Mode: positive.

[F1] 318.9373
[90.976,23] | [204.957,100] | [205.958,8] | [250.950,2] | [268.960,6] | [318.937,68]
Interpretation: Reads as inorganic or metal-containing ion. CE 10.

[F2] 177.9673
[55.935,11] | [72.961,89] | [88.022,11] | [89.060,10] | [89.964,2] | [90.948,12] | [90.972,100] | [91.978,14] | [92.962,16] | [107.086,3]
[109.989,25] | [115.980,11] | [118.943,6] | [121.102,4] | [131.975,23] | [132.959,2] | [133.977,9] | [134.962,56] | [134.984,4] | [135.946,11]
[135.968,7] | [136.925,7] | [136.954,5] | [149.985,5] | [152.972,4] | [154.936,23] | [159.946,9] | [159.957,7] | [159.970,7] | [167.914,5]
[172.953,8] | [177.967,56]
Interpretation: Reads as inorganic or metal-containing ion. CE 20.

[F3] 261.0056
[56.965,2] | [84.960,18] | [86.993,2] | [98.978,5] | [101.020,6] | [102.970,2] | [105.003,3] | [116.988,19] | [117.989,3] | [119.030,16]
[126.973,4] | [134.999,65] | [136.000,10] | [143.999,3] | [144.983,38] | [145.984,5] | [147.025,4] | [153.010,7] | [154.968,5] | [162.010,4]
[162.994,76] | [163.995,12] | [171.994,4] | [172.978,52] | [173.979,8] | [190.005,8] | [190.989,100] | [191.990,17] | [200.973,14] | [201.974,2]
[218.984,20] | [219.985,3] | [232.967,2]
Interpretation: Reads as metal adduct ion. This scan alone may not settle the call. CE 50.

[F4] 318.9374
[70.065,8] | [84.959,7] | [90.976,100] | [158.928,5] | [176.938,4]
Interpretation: Reads as inorganic or metal-containing ion. This scan alone may not settle the call. CE 50.

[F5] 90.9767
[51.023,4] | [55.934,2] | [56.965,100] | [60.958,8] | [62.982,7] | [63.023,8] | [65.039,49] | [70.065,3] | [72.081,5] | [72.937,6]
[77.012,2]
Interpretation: No annotation. CE 50.

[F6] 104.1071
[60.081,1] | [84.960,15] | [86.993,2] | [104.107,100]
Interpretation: Composition C5H14NO+; not identified further. CE 10.

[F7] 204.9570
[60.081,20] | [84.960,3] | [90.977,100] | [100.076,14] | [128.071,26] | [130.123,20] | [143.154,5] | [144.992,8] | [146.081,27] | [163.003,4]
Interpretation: No annotation. CE 20.

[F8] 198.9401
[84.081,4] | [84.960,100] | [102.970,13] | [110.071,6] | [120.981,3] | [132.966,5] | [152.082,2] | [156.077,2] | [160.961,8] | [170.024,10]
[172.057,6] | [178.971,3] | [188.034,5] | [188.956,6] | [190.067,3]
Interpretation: Reads as inorganic or metal-containing ion. CE 25.

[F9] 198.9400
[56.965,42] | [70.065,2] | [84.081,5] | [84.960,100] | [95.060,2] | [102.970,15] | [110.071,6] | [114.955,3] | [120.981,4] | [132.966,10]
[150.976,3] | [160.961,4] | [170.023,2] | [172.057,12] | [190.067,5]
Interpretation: Reads as inorganic or metal-containing ion. CE 50.

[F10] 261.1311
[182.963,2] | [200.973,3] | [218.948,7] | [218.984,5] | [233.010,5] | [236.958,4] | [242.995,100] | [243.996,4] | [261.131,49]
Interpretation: Composition C10H22NaO6+; not identified further. This ion alone may not settle the call. CE 10.

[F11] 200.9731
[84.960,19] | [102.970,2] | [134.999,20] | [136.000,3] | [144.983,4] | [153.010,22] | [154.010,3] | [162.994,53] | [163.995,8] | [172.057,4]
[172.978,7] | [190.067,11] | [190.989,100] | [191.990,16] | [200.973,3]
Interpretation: Reads as calcium adduct ion (CaC8H3NO3+). CE 30.

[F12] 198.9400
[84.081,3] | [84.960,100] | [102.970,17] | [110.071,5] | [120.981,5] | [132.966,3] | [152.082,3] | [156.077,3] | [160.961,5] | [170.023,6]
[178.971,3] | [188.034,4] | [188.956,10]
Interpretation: Reads as inorganic or metal-containing ion. CE 20.

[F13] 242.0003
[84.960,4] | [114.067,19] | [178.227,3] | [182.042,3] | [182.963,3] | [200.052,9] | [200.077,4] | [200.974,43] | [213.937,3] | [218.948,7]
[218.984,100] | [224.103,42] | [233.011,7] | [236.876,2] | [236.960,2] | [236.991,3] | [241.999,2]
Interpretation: Reads as inorganic or metal-containing ion. CE 20.

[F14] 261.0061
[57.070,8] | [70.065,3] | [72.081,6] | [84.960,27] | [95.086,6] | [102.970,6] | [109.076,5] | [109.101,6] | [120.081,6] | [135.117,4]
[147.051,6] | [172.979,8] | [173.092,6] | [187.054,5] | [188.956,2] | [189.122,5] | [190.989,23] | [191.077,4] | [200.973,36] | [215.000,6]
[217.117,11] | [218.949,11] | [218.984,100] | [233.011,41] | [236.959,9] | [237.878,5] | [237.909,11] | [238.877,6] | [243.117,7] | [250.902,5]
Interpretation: Reads as metal adduct ion. CE 30.

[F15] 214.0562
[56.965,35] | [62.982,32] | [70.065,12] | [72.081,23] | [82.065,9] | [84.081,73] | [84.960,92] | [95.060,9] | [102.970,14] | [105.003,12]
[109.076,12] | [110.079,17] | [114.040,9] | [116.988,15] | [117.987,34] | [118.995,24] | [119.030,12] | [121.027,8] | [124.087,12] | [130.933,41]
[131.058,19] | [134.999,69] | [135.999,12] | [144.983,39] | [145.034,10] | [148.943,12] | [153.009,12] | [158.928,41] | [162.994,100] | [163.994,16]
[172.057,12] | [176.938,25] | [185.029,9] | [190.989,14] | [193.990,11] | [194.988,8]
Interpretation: Unknown. CE 50.

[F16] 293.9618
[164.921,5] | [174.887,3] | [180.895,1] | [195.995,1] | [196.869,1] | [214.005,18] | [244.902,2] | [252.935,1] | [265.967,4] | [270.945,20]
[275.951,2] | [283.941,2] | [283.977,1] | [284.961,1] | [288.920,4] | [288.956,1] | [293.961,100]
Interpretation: Reads as inorganic or metal-containing ion. CE 10.

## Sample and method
Species named by the depositors: Homo sapiens
Title: Recurrent unidentified spectra of human urine (consensus spectra)
